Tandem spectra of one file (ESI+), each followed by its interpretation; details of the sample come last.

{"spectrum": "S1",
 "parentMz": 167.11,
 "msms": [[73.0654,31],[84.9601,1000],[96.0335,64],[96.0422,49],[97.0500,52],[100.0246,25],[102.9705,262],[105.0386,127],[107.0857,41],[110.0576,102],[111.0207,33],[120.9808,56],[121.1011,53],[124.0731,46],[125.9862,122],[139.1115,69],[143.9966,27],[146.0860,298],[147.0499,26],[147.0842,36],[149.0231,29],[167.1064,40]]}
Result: No confident match or formula. It comes off at 30.9 min.

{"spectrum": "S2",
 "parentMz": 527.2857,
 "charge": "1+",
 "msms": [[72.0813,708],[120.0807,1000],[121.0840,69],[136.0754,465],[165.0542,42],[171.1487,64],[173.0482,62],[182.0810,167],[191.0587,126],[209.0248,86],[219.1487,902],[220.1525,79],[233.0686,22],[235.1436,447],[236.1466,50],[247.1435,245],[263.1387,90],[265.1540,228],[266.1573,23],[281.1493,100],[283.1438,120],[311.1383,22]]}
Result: Small ions: 171.1487 C9H19N2O+, 136.0754 C8H10NO+, 120.0807 C8H10N+. Possible markers: 136.0754 (tyrosine immonium), 120.0807 (phenylalanine immonium). It comes off at 30.6 min.

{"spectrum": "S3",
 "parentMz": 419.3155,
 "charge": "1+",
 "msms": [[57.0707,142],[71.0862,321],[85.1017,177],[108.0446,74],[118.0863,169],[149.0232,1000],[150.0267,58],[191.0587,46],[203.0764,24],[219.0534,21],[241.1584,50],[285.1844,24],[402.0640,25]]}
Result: Small ions: 118.0863 C5H12NO2+, 108.0446 C6H6NO+. It comes off at 30.9 min.

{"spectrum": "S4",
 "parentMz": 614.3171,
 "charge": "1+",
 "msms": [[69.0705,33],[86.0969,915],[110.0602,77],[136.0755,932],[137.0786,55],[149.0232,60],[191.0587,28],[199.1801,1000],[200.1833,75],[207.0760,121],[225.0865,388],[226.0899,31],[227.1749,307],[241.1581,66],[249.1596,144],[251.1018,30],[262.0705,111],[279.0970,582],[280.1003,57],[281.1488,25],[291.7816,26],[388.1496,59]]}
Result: Small ions: 136.0755 C8H10NO+, 110.0602 C6H8NO+. Possible markers: 136.0755 (tyrosine immonium). It comes off at 30.8 min.

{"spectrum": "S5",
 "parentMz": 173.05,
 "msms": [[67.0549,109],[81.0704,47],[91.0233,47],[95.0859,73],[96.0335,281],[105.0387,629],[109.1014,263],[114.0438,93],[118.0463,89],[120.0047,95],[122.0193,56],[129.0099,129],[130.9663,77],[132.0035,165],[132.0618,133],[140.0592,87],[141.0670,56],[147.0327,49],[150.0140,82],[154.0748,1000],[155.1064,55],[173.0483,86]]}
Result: Small ions: 95.0859 C7H11+. It comes off at 31.0 min.

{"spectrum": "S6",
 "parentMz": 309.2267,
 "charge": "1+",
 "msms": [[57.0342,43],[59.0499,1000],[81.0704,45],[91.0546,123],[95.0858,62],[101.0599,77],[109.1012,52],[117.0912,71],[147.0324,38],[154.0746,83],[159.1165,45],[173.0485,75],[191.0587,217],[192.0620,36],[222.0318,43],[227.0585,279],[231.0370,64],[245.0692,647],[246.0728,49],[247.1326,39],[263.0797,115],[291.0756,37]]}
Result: Small ions: 117.0912 C6H13O2+, 109.1012 C8H13+, 101.0599 C5H9O2+, 95.0858 C7H11+. It comes off at 30.5 min.

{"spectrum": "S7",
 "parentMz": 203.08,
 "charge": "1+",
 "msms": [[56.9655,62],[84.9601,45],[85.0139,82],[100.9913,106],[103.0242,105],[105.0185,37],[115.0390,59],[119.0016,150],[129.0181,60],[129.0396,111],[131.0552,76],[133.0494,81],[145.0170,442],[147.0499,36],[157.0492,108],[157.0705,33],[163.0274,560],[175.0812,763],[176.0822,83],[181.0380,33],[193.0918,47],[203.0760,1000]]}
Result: Small ions: 157.0492 C7H9O4+, 133.0494 C5H9O4+, 129.0181 C5H5O4+. It comes off at 30.8 min.

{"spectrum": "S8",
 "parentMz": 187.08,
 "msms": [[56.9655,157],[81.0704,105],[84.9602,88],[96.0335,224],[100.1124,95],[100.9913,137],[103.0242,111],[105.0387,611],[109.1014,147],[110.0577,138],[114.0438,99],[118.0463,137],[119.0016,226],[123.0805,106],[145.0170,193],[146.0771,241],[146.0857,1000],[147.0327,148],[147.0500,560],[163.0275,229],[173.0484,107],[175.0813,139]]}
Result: Small ions: 123.0805 C8H11O+, 109.1014 C8H13+. It comes off at 31.0 min.

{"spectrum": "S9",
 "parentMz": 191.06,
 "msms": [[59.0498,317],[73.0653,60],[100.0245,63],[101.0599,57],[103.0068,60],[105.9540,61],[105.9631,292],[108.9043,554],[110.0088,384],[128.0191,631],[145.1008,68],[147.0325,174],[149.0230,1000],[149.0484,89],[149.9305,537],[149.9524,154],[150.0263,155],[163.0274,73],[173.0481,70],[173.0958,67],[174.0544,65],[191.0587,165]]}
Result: Small ions: 101.0599 C5H9O2+. It comes off at 30.7 min.

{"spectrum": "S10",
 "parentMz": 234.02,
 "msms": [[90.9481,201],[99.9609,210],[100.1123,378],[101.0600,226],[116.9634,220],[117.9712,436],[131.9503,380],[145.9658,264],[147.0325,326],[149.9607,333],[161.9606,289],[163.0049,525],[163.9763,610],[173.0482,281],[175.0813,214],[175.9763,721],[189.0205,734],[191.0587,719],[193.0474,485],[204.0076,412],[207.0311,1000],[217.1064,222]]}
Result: Probably not a sample metabolite as such: iron adduct ion, FeC7H14O5+. Estimated probability 0.82. It comes off at 30.8 min.

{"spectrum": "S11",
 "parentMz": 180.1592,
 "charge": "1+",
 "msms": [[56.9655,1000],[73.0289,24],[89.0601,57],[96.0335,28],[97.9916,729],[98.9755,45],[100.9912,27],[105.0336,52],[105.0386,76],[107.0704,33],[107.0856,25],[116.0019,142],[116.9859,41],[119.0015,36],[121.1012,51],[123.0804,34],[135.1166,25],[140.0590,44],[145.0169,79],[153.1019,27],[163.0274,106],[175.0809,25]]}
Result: No annotation. It comes off at 30.9 min.

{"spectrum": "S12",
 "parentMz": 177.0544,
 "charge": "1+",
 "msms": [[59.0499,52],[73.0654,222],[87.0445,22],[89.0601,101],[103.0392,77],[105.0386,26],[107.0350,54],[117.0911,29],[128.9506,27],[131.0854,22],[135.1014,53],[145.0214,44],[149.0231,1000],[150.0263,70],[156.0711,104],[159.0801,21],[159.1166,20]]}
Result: Small ions: 103.0392 C4H7O3+. It comes off at 31.0 min.

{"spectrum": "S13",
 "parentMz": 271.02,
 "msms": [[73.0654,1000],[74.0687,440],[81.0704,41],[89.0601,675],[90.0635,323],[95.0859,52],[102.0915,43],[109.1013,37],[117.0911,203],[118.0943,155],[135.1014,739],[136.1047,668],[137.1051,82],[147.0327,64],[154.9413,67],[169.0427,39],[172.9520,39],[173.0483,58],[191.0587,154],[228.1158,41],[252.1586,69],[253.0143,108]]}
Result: Unknown. It comes off at 30.8 min.

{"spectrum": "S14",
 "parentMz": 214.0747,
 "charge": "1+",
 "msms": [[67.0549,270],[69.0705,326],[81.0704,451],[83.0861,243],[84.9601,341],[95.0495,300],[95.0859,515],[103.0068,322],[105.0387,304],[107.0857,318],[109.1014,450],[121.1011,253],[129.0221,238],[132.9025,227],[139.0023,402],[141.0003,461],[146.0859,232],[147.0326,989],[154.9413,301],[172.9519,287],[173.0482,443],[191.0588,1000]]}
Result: Small ions: 109.1014 C8H13+, 107.0857 C8H11+, 95.0859 C7H11+, 95.0495 C6H7O+. It comes off at 30.8 min.

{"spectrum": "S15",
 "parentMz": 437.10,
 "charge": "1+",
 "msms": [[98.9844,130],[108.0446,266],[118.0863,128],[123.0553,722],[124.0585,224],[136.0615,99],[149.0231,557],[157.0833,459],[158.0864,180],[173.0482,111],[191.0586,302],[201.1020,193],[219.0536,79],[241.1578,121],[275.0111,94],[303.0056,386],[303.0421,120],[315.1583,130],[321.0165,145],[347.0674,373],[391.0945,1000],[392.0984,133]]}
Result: Small ions: 136.0615 C5H6N5+, 123.0553 C6H7N2O+, 118.0863 C5H12NO2+, 108.0446 C6H6NO+. It comes off at 31.0 min.

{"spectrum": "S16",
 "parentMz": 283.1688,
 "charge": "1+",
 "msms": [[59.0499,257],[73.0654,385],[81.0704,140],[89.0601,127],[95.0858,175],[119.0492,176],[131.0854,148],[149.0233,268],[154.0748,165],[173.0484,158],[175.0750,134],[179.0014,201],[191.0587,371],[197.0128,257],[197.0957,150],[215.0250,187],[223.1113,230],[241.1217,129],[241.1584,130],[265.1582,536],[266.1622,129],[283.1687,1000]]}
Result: Small ions: 131.0854 C10H11+, 95.0858 C7H11+, 89.0601 C4H9O2+. Possible markers: 89.0601 (polyethylene glycol unit). It comes off at 30.9 min.

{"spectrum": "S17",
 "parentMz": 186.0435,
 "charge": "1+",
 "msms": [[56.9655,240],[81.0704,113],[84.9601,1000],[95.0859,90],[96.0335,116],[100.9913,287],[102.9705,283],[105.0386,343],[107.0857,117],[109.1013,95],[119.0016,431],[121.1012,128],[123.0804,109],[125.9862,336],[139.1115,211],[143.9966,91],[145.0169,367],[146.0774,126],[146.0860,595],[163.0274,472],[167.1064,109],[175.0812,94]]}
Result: Small ions: 123.0804 C8H11O+, 107.0857 C8H11+. It comes off at 30.8 min.

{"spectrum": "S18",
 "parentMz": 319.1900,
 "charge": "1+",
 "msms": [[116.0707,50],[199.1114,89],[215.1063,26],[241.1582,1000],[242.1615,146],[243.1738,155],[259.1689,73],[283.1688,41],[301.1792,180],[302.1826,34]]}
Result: Small ions: 116.0707 C5H10NO2+. It comes off at 30.9 min.

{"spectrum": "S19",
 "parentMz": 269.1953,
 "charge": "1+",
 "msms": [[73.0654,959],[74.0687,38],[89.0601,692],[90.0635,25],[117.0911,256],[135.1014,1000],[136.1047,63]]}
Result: Possibly a dimer of the ion at 135.1014. Small ions: 135.1014 C6H15O3+. It comes off at 30.8 min.

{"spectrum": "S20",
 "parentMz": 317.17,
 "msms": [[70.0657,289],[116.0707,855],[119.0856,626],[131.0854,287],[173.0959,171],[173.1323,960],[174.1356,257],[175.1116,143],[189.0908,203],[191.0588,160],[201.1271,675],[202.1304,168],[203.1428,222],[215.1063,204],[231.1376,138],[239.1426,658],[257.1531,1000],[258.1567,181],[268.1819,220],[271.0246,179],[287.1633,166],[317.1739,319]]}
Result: Small ions: 131.0854 C10H11+, 119.0856 C9H11+, 116.0707 C5H10NO2+. It comes off at 31.0 min.

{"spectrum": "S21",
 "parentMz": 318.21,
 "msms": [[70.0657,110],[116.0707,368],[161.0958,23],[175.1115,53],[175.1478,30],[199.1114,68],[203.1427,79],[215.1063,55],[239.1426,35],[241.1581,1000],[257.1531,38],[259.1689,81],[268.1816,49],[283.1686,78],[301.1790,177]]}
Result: Probably not a sample metabolite as such: calcium adduct ion, CaC15H34O4+. Estimated probability 0.52. It comes off at 30.6 min.

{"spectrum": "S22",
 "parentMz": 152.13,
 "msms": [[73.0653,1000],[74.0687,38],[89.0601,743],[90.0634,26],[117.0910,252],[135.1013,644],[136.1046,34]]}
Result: Not annotated. It comes off at 30.8 min.

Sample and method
Species: Aspergillus wentii
Mass spectrometer: Q Exactive
Dataset: FAC-MS A terreus
